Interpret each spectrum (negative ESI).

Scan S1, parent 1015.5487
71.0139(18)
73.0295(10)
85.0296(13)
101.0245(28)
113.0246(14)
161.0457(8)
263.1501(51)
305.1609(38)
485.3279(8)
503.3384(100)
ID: Small ions: 161.0457 C6H9O5-, 113.0246 C5H5O3-, 101.0245 C4H5O3-, 85.0296 C4H5O2-, 73.0295 C3H5O2-, 71.0139 C3H3O2-. No formula scored well. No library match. CE 27.5.

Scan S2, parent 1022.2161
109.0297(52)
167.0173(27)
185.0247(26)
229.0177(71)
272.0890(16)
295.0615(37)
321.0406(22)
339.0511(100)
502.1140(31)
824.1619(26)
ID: Small ions: 109.0297 C6H5O2-. No formula scored well. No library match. CE 27.5.

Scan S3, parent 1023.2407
112.9882(17) C4HO4-
134.0376(33) C8H6O2-•
135.0454(32) C8H7O2-
161.0246(25) C9H5O3-
175.0402(14) C10H7O3-
179.0352(15) C9H7O4-
233.0457(43) C12H9O5-
307.0463(100) C14H11O8-
359.0732(18)
521.1302(27)
ID: Tentative composition C48H47O25-. Confidence 0.65. CE 27.5.

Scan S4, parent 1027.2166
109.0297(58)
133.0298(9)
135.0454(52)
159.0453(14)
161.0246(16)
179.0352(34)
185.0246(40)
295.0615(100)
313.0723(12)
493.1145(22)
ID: Small ions: 109.0297 C6H5O2-. No formula scored well. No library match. CE 27.5.

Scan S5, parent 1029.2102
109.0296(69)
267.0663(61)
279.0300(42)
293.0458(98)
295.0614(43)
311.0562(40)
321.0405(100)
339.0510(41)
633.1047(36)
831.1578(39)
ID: Small ions: 109.0296 C6H5O2-. No formula scored well. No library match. CE 27.5.

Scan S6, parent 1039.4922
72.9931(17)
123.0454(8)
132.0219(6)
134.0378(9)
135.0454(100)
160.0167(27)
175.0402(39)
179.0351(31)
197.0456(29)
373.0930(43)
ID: Small ions: 123.0454 C7H7O2-, 72.9931 C2HO3-. No formula scored well. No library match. CE 27.5.

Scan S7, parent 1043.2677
72.9931(10) C2HO3-
123.0454(5) C7H7O2-
133.0297(17) C8H5O2-
135.0454(31) C8H7O2-
161.0246(100) C9H5O3-
179.0351(25) C9H7O4-
197.0457(18) C9H9O5-
323.0774(20) C15H15O8-
359.0757(60)
521.1305(33)
ID: Tentative composition C48H51O26-. Confidence 0.88. CE 27.5.

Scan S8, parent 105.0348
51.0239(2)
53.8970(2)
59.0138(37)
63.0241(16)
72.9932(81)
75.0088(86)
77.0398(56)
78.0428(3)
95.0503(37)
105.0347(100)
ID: Likely formula C7H6O ([M-H]-, ion C7H5O-). CE 27.5.
